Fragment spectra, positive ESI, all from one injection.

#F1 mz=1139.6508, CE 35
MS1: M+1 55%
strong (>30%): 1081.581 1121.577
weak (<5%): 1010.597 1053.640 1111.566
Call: Tentatively Aureobasidin A, CCC(C)C1NC(=O)C2CCCN2C(=O)C(Cc2ccccc2)N(C)C(=O)C(Cc2ccccc2)NC(=O)C(C(C)C)N(C)C(=O)C(C(C)CC)OC(=O)C(C(C)(C)O)N(C)C(=O)C(CC(C)C)NC(=O)C(C(C)C)N(C)C1=O or a related isomer (C60H92N8O11, [M+K]+). This ion alone may not settle the call. Retention 1630 s.

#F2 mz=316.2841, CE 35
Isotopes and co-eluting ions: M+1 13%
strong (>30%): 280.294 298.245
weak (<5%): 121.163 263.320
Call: Composition C18H38NO3+; not identified further. A better scan would help confirm this. Much of the strong signal is not assigned to this ion. Retention 2027 s.

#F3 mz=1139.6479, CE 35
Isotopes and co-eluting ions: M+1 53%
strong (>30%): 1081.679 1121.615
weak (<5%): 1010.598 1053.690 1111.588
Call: Tentatively Aureobasidin A, CCC(C)C1NC(=O)C2CCCN2C(=O)C(Cc2ccccc2)N(C)C(=O)C(Cc2ccccc2)NC(=O)C(C(C)C)N(C)C(=O)C(C(C)CC)OC(=O)C(C(C)(C)O)N(C)C(=O)C(CC(C)C)NC(=O)C(C(C)C)N(C)C1=O or a related isomer (C60H92N8O11, [M+K]+). This ion alone may not settle the call. Retention 2068 s.

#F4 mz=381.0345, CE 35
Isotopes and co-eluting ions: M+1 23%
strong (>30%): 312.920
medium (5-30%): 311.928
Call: Reads as inorganic or metal-containing ion. A better scan would help confirm this. Retention 1494 s.

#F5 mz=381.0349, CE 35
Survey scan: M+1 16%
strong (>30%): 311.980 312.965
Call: Reads as inorganic or metal-containing ion. A better scan would help confirm this. Retention 1717 s.

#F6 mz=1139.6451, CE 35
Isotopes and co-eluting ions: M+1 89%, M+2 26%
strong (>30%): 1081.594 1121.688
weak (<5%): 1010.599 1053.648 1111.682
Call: Tentatively Aureobasidin A, CCC(C)C1NC(=O)C2CCCN2C(=O)C(Cc2ccccc2)N(C)C(=O)C(Cc2ccccc2)NC(=O)C(C(C)C)N(C)C(=O)C(C(C)CC)OC(=O)C(C(C)(C)O)N(C)C(=O)C(CC(C)C)NC(=O)C(C(C)C)N(C)C1=O or a related isomer (C60H92N8O11, [M+K]+). This ion alone may not settle the call. Retention 1882 s.

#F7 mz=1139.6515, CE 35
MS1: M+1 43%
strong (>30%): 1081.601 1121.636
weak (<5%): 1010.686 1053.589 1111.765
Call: Tentatively Aureobasidin A, CCC(C)C1NC(=O)C2CCCN2C(=O)C(Cc2ccccc2)N(C)C(=O)C(Cc2ccccc2)NC(=O)C(C(C)C)N(C)C(=O)C(C(C)CC)OC(=O)C(C(C)(C)O)N(C)C(=O)C(CC(C)C)NC(=O)C(C(C)C)N(C)C1=O or a related isomer (C60H92N8O11, [M+K]+). This ion alone may not settle the call. Retention 1910 s.

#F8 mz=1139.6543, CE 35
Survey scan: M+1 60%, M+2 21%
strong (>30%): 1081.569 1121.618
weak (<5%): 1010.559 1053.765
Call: Tentatively Aureobasidin A, CCC(C)C1NC(=O)C2CCCN2C(=O)C(Cc2ccccc2)N(C)C(=O)C(Cc2ccccc2)NC(=O)C(C(C)C)N(C)C(=O)C(C(C)CC)OC(=O)C(C(C)(C)O)N(C)C(=O)C(CC(C)C)NC(=O)C(C(C)C)N(C)C1=O or a related isomer (C60H92N8O11, [M+K]+). This ion alone may not settle the call. Retention 1989 s.

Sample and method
Source given for the study: Brassica oleracea var. capitata
MS platform: LTQ-FT (Thermo Fisher Scientific)
This injection: cultivar: Satsukiou; organism: Brassica oleracea var. capitata; tissue: leaf
Study: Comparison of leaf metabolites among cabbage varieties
